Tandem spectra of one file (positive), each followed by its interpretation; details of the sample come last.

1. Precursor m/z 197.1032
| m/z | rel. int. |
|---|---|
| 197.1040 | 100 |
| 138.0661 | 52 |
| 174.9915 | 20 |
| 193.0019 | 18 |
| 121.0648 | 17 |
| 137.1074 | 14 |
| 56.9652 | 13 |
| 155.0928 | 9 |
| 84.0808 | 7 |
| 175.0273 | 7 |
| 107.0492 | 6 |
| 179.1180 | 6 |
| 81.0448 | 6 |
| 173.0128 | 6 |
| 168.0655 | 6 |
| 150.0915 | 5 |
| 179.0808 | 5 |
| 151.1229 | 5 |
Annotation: Best ion formula, uncertain: C8H13N4O2+. RT 0.4 min.

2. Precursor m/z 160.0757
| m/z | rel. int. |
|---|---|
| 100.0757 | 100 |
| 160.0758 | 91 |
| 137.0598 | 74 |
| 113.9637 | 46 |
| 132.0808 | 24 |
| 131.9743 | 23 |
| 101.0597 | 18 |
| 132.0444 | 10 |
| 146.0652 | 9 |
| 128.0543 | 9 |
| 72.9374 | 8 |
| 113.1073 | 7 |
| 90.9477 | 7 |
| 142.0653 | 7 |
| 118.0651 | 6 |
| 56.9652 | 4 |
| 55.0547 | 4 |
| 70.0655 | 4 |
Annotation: Ion C10H10NO+, likely [M+H]+ of C10H9NO; structure open. RT 0.5 min.

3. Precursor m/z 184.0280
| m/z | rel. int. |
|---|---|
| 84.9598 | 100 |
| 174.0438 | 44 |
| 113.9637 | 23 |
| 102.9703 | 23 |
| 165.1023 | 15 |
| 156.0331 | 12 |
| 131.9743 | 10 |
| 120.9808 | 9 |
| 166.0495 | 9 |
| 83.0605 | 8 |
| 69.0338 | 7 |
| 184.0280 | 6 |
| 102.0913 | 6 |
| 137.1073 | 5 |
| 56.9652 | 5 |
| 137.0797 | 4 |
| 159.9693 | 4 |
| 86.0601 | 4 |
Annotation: Reads as inorganic or metal-containing ion. RT 0.5 min.

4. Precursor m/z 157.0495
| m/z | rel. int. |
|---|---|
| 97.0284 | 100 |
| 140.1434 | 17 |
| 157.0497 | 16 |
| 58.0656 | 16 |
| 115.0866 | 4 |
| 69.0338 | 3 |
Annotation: Ion C7H9O4+, likely [M+H]+ of C7H8O4; structure open. RT 0.5 min.
Peak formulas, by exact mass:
97.0284: C5H5O2+ loss of C2H4O2
157.0497: C7H9O4+ (precursor)

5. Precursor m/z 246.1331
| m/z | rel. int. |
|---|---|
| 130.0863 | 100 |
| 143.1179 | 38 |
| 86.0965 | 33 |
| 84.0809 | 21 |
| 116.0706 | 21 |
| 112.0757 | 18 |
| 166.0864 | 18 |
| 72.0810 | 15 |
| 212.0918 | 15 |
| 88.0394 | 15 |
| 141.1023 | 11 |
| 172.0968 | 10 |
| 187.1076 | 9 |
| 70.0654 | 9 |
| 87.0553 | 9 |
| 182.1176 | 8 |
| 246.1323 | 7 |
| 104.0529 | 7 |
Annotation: Best ion formula, uncertain: C11H20NO5+. Class: Carboxylic acids and derivatives. RT 0.5 min.
Peak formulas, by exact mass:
70.0654: C4H8N+
72.0810: C4H10N+
84.0809: C5H10N+
86.0965: C5H12N+
88.0394: C3H6NO2+
112.0757: C6H10NO+
116.0706: C5H10NO2+
130.0863: C6H12NO2+
166.0864: C9H12NO2+ loss of C2H8O3
172.0968: C8H14NO3+ loss of C3H6O2
182.1176: C10H16NO2+ loss of CH2O2 + H2O
212.0918: C10H14NO4+ loss of CH6O
246.1323: C11H20NO5+ (precursor)

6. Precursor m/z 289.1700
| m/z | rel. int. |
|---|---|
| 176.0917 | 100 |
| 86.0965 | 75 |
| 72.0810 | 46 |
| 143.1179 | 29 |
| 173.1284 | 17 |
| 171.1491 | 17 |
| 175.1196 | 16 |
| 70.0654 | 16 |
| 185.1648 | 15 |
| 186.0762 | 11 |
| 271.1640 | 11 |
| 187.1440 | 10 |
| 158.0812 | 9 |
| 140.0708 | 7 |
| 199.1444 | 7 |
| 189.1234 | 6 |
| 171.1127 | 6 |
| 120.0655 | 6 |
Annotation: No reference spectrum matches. No confident formula. Small ions: 140.0708 C7H10NO2+, 86.0965 C5H12N+, 72.0810 C4H10N+, 70.0654 C4H8N+. RT 0.5 min.

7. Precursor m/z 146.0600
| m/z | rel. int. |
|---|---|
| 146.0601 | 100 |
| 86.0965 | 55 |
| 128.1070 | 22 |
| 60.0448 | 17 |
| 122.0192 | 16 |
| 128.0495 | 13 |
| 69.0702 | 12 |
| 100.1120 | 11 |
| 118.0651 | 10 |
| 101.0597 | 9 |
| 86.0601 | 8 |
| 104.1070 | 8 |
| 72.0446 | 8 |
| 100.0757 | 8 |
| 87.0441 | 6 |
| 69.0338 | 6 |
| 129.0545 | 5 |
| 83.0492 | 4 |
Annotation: Best ion formula, uncertain: C9H8NO+. RT 0.6 min.

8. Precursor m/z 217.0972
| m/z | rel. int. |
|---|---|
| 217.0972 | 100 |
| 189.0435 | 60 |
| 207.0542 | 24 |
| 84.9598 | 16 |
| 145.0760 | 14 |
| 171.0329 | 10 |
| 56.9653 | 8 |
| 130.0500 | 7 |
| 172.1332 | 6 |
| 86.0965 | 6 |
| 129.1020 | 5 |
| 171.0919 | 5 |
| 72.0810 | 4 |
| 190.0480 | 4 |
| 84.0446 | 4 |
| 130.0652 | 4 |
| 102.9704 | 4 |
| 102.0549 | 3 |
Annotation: Best ion formula, uncertain: C12H13N2O2+. RT 0.7 min.

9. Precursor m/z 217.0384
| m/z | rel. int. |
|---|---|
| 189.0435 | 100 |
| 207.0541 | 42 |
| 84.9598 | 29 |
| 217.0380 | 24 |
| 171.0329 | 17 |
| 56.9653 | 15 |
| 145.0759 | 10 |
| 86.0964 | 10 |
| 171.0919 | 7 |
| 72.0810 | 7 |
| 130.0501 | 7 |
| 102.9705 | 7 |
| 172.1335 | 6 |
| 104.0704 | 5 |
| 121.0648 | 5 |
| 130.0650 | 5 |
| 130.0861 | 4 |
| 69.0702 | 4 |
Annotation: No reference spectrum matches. No confident formula. Losses from the precursor: CO to 189.0435, CH2O2 to 171.0329. Small ions: 130.0501 C5H8NO3+. RT 0.7 min.

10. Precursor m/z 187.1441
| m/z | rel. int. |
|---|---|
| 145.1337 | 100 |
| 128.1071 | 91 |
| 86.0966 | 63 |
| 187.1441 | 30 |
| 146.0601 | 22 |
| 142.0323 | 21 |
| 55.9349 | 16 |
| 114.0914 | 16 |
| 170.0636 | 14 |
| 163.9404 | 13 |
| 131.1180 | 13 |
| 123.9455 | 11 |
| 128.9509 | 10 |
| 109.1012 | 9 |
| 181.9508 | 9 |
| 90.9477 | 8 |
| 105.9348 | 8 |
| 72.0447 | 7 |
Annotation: Likely N-(5-acetamidopentyl)acetamide, CC(=O)NCCCCCNC(C)=O (C9H18N2O2, [M+H]+). RT 0.7 min.
Structure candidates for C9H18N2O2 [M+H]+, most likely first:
N-(5-acetamidopentyl)acetamide, CC(=O)NCCCCCNC(C)=O, p=0.71
other, p=0.29
Peak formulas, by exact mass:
72.0447: C3H6NO+
86.0966: C5H12N+
109.1012: C8H13+ loss of CH6N2O2
114.0914: C6H12NO+ (piece *CCCCNC(C)=O)
128.1071: C7H14NO+ (piece *CCCCCNC(C)=O)
131.1180: C6H15N2O+ loss of C3H4O
145.1337: C7H17N2O+ loss of C2H2O
187.1441: C9H19N2O2+ (precursor)

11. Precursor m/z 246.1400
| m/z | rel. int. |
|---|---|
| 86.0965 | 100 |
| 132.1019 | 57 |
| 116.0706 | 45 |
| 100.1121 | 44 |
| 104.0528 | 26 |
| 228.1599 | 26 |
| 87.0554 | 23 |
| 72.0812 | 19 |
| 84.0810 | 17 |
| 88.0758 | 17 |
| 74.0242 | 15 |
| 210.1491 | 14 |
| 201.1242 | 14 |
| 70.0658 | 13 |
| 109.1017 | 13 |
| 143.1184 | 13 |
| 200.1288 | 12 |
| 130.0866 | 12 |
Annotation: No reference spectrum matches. No confident formula. Small ions: 143.1184 C7H15N2O+, 87.0554 C3H7N2O+. RT 0.8 min.

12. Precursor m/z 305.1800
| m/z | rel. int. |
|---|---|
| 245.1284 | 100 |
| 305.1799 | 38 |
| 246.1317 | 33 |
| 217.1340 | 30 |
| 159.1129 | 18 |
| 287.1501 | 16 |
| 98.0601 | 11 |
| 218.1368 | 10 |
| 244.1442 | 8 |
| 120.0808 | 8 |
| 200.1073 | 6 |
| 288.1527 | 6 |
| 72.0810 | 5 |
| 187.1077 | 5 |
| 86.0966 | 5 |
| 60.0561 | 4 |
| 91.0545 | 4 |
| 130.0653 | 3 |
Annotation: [M+H]+ of C15H21N5O2; probably N=C(N)NCCCC1NC(=O)C(Cc2ccccc2)NC1=O or a near isomer. Class: Carboxylic acids and derivatives. The selected precursor is its M+1 isotope peak. RT 0.9 min.

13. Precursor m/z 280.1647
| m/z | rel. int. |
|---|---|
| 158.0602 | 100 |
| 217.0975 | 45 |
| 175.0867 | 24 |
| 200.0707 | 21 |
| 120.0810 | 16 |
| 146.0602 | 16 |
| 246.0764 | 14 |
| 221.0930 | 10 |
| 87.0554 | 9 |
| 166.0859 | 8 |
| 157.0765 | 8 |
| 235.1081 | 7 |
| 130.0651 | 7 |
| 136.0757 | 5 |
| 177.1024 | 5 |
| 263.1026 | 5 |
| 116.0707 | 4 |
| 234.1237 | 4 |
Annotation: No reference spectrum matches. No confident formula. Small ions: 130.0651 C9H8N+, 120.0810 C8H10N+, 87.0554 C3H7N2O+. RT 0.9 min.

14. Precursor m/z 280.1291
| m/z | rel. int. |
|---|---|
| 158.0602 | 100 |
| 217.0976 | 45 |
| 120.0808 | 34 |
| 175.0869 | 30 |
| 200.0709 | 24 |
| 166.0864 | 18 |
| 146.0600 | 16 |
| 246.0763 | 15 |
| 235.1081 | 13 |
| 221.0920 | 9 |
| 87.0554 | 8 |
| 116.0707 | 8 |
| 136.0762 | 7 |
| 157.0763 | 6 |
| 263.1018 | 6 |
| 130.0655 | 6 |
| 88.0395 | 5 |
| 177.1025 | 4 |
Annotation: [M+H]+ of C13H17N3O4; probably asparaginyl-phenylalanine, NC(=O)CC(N)C(=O)NC(Cc1ccccc1)C(=O)O or a near isomer. RT 0.9 min.
Structure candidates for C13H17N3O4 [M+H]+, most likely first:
asparaginyl-phenylalanine, NC(=O)CC(N)C(=O)NC(Cc1ccccc1)C(=O)O, p=0.87
other, p=0.13
Peak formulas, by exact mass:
87.0554: C3H7N2O+
88.0395: C3H6NO2+
116.0707: C5H10NO2+
120.0808: C8H10N+
130.0655: C9H8N+
136.0762: C8H10NO+
146.0600: C9H8NO+
157.0763: C10H9N2+
158.0602: C10H8NO+
166.0864: C9H12NO2+
175.0869: C10H11N2O+
177.1025: C10H13N2O+
200.0709: C12H10NO2+ loss of CH8N2O2
217.0976: C12H13N2O2+ loss of CH5NO2
221.0920: C11H13N2O3+ loss of C2H5NO
235.1081: C12H15N2O3+ loss of CH3NO
263.1018: C13H15N2O4+ loss of NH3

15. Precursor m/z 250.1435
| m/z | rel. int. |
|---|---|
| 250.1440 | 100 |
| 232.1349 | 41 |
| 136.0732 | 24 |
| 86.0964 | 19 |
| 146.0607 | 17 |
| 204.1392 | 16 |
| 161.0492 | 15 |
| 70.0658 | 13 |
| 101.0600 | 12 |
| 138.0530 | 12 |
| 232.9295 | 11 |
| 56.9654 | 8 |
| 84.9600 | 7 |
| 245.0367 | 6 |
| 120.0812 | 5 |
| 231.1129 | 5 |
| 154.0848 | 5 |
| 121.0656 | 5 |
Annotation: Composition C14H20NO3+; not identified further. RT 0.9 min.

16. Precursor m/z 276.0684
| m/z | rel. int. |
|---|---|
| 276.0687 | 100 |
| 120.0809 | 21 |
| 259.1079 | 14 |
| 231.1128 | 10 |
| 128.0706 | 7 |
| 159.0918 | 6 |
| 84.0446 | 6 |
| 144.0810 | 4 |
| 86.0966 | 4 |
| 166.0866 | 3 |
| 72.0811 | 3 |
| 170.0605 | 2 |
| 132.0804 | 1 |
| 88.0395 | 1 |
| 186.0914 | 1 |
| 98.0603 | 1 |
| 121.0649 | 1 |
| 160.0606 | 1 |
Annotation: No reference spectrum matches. No confident formula. Small ions: 144.0810 C10H10N+, 132.0804 C9H10N+, 121.0649 C8H9O+, 120.0809 C8H10N+, 98.0603 C5H8NO+, 88.0395 C3H6NO2+, 84.0446 C4H6NO+, 72.0811 C4H10N+. RT 1.1 min.

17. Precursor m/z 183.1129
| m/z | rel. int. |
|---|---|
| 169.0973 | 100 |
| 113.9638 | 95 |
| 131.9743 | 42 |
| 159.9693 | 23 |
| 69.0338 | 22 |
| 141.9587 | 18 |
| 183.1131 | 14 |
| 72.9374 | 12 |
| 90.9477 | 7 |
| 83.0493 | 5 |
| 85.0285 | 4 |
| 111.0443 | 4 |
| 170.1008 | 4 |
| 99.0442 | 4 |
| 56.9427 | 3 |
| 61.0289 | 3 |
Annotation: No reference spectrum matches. No confident formula. Small ions: 83.0493 C5H7O+, 69.0338 C4H5O+. RT 1.1 min.

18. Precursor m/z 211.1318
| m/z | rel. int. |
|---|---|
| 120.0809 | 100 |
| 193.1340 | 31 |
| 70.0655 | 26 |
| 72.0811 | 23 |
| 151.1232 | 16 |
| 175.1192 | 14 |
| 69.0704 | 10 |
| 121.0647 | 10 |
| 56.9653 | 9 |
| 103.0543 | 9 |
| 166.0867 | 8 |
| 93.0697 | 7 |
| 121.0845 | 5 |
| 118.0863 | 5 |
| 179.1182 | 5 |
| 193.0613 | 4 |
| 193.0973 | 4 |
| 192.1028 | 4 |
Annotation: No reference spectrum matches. No confident formula. Small ions: 151.1232 C9H15N2+, 93.0697 C7H9+, 72.0811 C4H10N+, 69.0704 C5H9+. RT 1.1 min.

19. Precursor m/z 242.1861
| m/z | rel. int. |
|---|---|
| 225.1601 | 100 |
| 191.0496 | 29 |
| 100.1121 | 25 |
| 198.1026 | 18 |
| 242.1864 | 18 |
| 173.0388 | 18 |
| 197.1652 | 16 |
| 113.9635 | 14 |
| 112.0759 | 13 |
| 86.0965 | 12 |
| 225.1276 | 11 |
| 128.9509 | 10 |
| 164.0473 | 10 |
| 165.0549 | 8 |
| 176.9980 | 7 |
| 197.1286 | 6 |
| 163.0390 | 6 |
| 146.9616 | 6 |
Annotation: Best ion formula, uncertain: C12H24N3O2+. RT 1.1 min.
Peak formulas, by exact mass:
86.0965: C5H12N+
100.1121: C6H14N+
112.0759: C6H10NO+
197.1286: C10H17N2O2+ loss of C2H7N
197.1652: C11H21N2O+ loss of CH3NO
225.1601: C12H21N2O2+ loss of NH3
242.1864: C12H24N3O2+ (precursor)

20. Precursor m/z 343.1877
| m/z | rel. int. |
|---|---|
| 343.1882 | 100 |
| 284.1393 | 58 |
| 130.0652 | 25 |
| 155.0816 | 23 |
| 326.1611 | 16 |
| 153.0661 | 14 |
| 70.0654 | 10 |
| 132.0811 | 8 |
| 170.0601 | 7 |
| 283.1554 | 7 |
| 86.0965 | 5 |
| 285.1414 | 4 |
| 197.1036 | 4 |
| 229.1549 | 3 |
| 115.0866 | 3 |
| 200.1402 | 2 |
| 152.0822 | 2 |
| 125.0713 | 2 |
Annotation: [M+H]+ of C17H22N6O2; a weak lead is NC(N)=NCCCC1NC(=O)C(Cc2c[nH]c3ccccc23)NC1=O or something close to it. Class: Indoles and derivatives. RT 1.2 min.
Structure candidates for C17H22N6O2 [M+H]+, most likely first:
NC(N)=NCCCC1NC(=O)C(Cc2c[nH]c3ccccc23)NC1=O, p=0.55
other, p=0.45
Peak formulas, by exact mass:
70.0654: C4H8N+
86.0965: C5H12N+
115.0866: C5H11N2O+
130.0652: C9H8N+
132.0811: C9H10N+
152.0822: C7H10N3O+
153.0661: C7H9N2O2+
155.0816: C7H11N2O2+
170.0601: C11H8NO+
197.1036: C8H13N4O2+
200.1402: C9H18N3O2+
283.1554: C16H19N4O+ loss of CH4N2O
284.1393: C16H18N3O2+ loss of CH5N3
326.1611: C17H20N5O2+ loss of NH3
343.1882: C17H23N6O2+ (precursor)

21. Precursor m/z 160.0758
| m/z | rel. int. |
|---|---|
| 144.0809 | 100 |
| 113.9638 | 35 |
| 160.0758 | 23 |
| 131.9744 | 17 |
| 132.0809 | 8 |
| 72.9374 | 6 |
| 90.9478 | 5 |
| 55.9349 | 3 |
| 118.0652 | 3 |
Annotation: Composition C10H10NO+; not identified further. This scan alone may not settle the call. RT 1.2 min.

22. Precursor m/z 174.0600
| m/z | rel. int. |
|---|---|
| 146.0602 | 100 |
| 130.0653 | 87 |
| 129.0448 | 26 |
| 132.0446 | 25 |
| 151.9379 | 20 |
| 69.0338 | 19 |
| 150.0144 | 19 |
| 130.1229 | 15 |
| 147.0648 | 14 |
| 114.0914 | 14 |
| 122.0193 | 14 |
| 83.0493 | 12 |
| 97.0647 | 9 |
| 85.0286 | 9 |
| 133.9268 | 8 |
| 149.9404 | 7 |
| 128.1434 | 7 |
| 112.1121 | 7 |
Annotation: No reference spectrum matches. No confident formula. Small ions: 85.0286 C4H5O2+, 83.0493 C5H7O+, 69.0338 C4H5O+. RT 1.2 min.

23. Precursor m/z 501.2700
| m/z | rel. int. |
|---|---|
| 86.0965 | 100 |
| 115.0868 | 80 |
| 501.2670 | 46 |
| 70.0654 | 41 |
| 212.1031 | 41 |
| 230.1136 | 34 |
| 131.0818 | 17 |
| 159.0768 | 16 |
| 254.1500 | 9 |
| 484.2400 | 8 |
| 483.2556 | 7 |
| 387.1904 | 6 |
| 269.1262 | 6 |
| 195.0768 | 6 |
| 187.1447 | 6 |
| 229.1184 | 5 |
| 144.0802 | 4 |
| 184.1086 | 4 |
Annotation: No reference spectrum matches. Formula candidates: C26H37N4O6+, score 0.75. Top candidate: [M+H]+ of C26H36N4O6. If C26H37N4O6+: peaks explained: 387.1904 C21H27N2O5+, 254.1500 C12H20N3O3+, 230.1136 C9H16N3O4+, 229.1184 C10H17N2O4+, 212.1031 C9H14N3O3+, 195.0768 C9H11N2O3+, 187.1447 C9H19N2O2+, 184.1086 C8H14N3O2+, 159.0768 C6H11N2O3+, 144.0802 C10H10N+, 131.0818 C5H11N2O2+, 115.0868 C5H11N2O+, 86.0965 C5H12N+, 70.0654 C4H8N+. RT 1.2 min.

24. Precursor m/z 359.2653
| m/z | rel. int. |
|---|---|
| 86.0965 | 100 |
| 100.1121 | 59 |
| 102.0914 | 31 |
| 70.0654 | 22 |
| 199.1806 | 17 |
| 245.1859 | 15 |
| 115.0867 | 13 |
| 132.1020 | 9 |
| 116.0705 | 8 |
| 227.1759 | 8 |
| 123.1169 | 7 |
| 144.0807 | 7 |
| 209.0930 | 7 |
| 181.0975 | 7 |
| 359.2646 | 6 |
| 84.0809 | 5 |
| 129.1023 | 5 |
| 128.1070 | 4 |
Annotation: Best ion formula, uncertain: C17H35N4O4+. RT 1.3 min.
Peak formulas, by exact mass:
70.0654: C4H8N+
84.0809: C5H10N+
86.0965: C5H12N+
100.1121: C6H14N+
102.0914: C5H12NO+
115.0867: C5H11N2O+
116.0705: C5H10NO2+
123.1169: C9H15+
128.1070: C7H14NO+
129.1023: C6H13N2O+
132.1020: C6H14NO2+
144.0807: C10H10N+
181.0975: C9H13N2O2+
199.1806: C11H23N2O+
227.1759: C12H23N2O2+
245.1859: C12H25N2O3+
359.2646: C17H35N4O4+ (precursor)

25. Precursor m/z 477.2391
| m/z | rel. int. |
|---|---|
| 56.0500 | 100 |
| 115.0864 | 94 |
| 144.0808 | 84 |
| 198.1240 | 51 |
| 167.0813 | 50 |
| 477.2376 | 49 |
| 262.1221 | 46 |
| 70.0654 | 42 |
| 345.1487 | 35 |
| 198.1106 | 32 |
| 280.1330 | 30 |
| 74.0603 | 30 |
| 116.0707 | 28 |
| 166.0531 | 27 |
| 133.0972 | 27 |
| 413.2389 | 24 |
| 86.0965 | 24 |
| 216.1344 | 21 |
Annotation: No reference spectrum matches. No confident formula. Small ions: 144.0808 C10H10N+, 133.0972 C5H13N2O2+, 116.0707 C5H10NO2+, 115.0864 C5H11N2O+, 86.0965 C5H12N+, 74.0603 C3H8NO+, 70.0654 C4H8N+, 56.0500 C3H6N+. RT 1.3 min.

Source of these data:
Source given for the study: environmental samples
MS platform: Q Exactive
Preparation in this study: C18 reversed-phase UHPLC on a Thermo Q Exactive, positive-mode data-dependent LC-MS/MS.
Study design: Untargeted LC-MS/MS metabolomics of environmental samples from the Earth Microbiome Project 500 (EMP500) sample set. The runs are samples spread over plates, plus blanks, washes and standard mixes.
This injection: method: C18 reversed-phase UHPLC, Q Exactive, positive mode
Study: EMP 500 Metabolomics
MassIVE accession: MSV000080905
